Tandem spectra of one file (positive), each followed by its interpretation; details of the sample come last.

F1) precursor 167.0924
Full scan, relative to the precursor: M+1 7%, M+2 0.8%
81.0445 (100)[C4H5N2+ (C3H6N2O lost)] 122.0719 (15)[C6H8N3+ (CH3NO lost)] 54.0339 (11)[C3H4N+] 139.1005 (8) 42.0345 (2) 107.0631 (1) 52.0191 (1) 67.0538 (1) 94.0632 (1) 149.0746 (1) 150.0610 (1) 167.0922 (1)[C7H11N4O+ precursor]
Annotation: Tentatively 4-amino-5-formamidomethyl-2-methylpyrimidine, Cc1ncc(CNC=O)c(N)n1 (C7H10N4O, [M+H]+). Confidence 0.66. Elutes at 124 s.
Ranked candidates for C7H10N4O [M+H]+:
- 4-amino-5-formamidomethyl-2-methylpyrimidine, Cc1ncc(CNC=O)c(N)n1 (0.66)
- other (0.34)

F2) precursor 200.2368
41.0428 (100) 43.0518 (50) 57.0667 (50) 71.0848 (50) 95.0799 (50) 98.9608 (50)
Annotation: Ion formula probably C13H30N+. Some main peaks are unassigned, so the spectrum may be mixed. Elutes at 125 s.

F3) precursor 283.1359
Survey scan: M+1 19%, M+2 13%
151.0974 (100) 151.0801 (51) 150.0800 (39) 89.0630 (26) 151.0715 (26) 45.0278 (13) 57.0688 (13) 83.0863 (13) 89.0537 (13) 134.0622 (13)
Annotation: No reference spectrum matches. Formula: undetermined. By mass alone: 83.0863 C6H11+, 57.0688 C4H9+. Elutes at 125 s.

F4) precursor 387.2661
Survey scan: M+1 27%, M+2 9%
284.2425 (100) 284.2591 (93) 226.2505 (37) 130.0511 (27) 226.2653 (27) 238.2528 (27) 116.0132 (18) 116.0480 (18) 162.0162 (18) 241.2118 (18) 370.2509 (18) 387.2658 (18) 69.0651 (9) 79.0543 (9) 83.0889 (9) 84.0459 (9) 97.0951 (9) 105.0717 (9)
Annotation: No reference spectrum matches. Formula candidates: C20H39N2O3S+, score 0.19. By mass alone: 79.0543 C6H7+. Elutes at 125 s.

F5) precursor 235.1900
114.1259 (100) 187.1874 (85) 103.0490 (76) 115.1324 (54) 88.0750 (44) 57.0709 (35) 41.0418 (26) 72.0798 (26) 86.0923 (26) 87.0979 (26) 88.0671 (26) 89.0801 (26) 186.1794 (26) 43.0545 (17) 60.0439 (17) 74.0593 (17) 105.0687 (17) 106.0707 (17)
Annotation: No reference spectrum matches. Formula: undetermined. Mass differences fit CH4S to 187.1874. By mass alone: 72.0798 C4H10N+, 57.0709 C4H9+, 43.0545 C3H7+. Elutes at 125 s.

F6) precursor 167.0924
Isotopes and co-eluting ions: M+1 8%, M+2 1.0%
81.0457 (100)[C4H5N2+ (C3H6N2O lost)] 122.0718 (16)[C6H8N3+ (CH3NO lost)] 54.0328 (12)[C3H4N+] 139.1003 (6) 52.0201 (2) 167.0902 (2) 59.0614 (1) 67.0548 (1) 107.0615 (1)
Annotation: Tentatively 4-amino-5-formamidomethyl-2-methylpyrimidine, Cc1ncc(CNC=O)c(N)n1 (C7H10N4O, [M+H]+). Confidence 0.66. Elutes at 126 s.
Ranked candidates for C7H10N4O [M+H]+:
- 4-amino-5-formamidomethyl-2-methylpyrimidine, Cc1ncc(CNC=O)c(N)n1 (0.66)
- other (0.34)

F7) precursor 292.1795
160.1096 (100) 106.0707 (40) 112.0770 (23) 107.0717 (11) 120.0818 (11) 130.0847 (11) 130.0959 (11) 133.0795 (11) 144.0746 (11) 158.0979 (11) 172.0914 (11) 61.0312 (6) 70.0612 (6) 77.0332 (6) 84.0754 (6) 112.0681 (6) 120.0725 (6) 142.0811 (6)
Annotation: Ion formula probably C19H22N3+. A better scan would help confirm this. Some main peaks are unassigned, so the spectrum may be mixed. Elutes at 126 s.

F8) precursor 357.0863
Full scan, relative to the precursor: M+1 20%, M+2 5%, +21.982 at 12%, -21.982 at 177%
182.0267 (100)[C8H8NO2S+] 198.0473 (72) 89.0602 (40) 263.0121 (40) 181.0706 (20) 70.0683 (10) 115.0329 (10)[C4H7N2S+] 133.0844 (10) 169.0632 (10) 175.0126 (10) 213.1320 (10) 225.1082 (10) 239.0710 (10) 240.0627 (10)[C12H11NNaO3+] 262.0262 (10) 266.0885 (10) 268.0565 (10)[C13H11NNaO4+ (C3H7NS lost)] 269.0399 (10)[C14H9N2O2S+ (C2H9NaO2 lost)]
Annotation: Tentatively Penicillin G, CC1(C)SC2C(NC(=O)Cc3ccccc3)C(=O)N2C1C(=O)O or a related isomer (C16H18N2O4S, [M+Na]+). Confidence 0.67. Elutes at 126 s.
Ranked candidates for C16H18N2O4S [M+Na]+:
- Penicillin G, CC1(C)SC2C(NC(=O)Cc3ccccc3)C(=O)N2C1C(=O)O (0.67)
- other (0.33)

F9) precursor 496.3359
184.0762 (100)[C12H10NO+] 89.0549 (20) 239.1427 (20) 283.1700 (20) 411.0905 (20)
Annotation: Composition C24H51NO7P+; not identified further. A better scan would help confirm this. Confidence 0.95. The spectrum may be mixed. Elutes at 126 s.

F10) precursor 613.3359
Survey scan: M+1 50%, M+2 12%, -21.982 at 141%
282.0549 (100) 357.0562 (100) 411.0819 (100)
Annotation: Ion formula probably C26H54NaO14+. Another ion of the same compound would help confirm this. Elutes at 126 s.

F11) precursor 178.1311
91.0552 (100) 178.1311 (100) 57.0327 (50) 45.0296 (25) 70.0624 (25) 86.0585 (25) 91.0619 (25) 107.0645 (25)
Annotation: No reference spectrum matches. Formula: undetermined. The spectrum may be mixed. Elutes at 127 s.

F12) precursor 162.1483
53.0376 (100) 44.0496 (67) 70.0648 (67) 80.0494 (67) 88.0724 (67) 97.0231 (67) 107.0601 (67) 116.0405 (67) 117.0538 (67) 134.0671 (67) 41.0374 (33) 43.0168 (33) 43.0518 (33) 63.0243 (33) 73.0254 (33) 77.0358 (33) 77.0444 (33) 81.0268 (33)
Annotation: Ion formula probably C8H20NO2+. Some main peaks are unassigned, so the spectrum may be mixed. The spectrum may be mixed. Elutes at 127 s.

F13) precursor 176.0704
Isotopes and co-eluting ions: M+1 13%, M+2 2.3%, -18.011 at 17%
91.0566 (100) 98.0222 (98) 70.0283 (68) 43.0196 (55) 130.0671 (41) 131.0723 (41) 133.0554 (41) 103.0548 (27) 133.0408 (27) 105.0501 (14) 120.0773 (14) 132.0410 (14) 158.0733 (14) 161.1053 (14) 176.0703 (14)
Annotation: Composition C10H10NO2+; not identified further. May be an in-source fragment. Some main peaks are unassigned, so the spectrum may be mixed. Elutes at 127 s.

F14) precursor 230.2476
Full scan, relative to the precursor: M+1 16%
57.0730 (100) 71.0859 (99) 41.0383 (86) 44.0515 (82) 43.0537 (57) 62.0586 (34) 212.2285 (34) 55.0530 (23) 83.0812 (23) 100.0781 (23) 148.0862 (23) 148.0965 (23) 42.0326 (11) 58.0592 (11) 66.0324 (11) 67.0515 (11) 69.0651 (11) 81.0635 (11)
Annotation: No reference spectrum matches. Formula: undetermined. By mass alone: 71.0859 C5H11+, 62.0586 C2H8NO+, 43.0537 C3H7+. Elutes at 128 s.

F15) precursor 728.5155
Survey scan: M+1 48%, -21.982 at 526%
669.4489 (100)[C35H67NaO8P+ (C3H9N lost)] 184.0688 (26) 726.5281 (26) 339.2753 (13) 545.4490 (13) 726.2858 (13) 726.4751 (13)
Annotation: A weak lead: PC 30:0, C38H76NO8P, [M+Na]+. Another ion of the same compound would help confirm this. Confidence 0.58. Elutes at 128 s.

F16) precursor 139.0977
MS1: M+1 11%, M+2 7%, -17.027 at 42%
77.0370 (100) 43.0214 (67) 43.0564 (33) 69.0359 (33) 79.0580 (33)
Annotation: Ion formula probably C6H11N4+. May be an in-source fragment. Some main peaks are unassigned, so the spectrum may be mixed. Elutes at 128 s.

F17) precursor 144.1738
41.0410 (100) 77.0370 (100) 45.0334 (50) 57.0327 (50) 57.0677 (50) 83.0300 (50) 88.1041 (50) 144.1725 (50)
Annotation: Ion formula probably C9H22N+. A better scan would help confirm this. Some main peaks are unassigned, so the spectrum may be mixed. Elutes at 128 s.

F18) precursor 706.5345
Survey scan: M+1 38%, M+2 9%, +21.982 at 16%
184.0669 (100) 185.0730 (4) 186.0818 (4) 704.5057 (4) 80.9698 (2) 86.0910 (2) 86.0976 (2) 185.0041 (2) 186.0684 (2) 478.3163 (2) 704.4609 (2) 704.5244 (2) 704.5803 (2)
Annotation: Composition C38H77NO8P+; not identified further. A better scan would help confirm this. Some main peaks are unassigned, so the spectrum may be mixed. Elutes at 128 s.

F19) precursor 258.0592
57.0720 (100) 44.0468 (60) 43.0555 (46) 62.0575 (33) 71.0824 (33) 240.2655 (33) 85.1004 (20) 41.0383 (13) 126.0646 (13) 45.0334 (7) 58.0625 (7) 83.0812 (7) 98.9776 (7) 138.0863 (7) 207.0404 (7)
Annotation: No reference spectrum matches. Formula: undetermined. By mass alone: 45.0334 C2H5O+, 43.0555 C3H7+, 41.0383 C3H5+. Elutes at 129 s.

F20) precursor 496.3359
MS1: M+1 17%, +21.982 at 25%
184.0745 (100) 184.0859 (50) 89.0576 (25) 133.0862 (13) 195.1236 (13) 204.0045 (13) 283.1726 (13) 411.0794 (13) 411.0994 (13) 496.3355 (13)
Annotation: Composition C24H51NO7P+; not identified further. A better scan would help confirm this. Confidence 0.97. Elutes at 129 s.

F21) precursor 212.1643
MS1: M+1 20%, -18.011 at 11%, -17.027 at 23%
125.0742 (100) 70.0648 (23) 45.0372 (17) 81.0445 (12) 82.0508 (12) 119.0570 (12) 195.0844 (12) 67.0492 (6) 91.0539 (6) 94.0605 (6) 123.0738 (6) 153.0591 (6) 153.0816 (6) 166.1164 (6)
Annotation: Ion formula probably C12H22NO2+. Another ion of the same compound would help confirm this. Some main peaks are unassigned, so the spectrum may be mixed. Elutes at 130 s.

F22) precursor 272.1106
70.0636 (100)[C4H8N+] 254.2870 (100) 44.0487 (67)[C2H6N+] 57.0699 (67)[C4H9+] 71.0812 (33) 81.0635 (33) 90.0537 (33)[C3H8NO2+] 114.0900 (33)[C6H12NO+] 137.0382 (33) 137.0530 (33) 151.1095 (33)[C8H16NaO+] 230.1372 (33)
Annotation: Ion formula probably C10H19NNaO6+. Another ion of the same compound would help confirm this. Confidence 0.54. The spectrum may be mixed. Elutes at 130 s.

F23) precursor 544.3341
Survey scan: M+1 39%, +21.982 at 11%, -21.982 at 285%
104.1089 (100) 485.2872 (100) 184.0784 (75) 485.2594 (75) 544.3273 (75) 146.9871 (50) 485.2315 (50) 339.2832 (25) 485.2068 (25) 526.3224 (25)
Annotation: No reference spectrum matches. Formula: undetermined. Mass differences fit H2O to 526.3224, C3H9N to 485.2594. Elutes at 130 s.

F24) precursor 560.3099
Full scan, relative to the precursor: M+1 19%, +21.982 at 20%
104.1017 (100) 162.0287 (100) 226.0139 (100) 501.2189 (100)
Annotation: Composition C26H52KNO7P+; not identified further. Another ion of the same compound would help confirm this. Elutes at 130 s.

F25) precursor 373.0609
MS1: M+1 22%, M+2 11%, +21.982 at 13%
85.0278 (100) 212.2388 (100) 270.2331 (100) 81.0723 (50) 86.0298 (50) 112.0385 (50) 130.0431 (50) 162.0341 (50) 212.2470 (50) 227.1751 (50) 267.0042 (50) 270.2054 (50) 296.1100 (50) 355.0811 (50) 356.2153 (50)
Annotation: Composition C16H18KN2O4S+; not identified further. Another ion of the same compound would help confirm this. Some main peaks are unassigned, so the spectrum may be mixed. Elutes at 131 s.

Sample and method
Organism: Homo sapiens
Instrument: ABI Sciex 6600 TripleTOF
Strain: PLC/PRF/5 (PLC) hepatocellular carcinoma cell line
Genotype: circLARP2 knockout
Material: Cultured cells
Sample: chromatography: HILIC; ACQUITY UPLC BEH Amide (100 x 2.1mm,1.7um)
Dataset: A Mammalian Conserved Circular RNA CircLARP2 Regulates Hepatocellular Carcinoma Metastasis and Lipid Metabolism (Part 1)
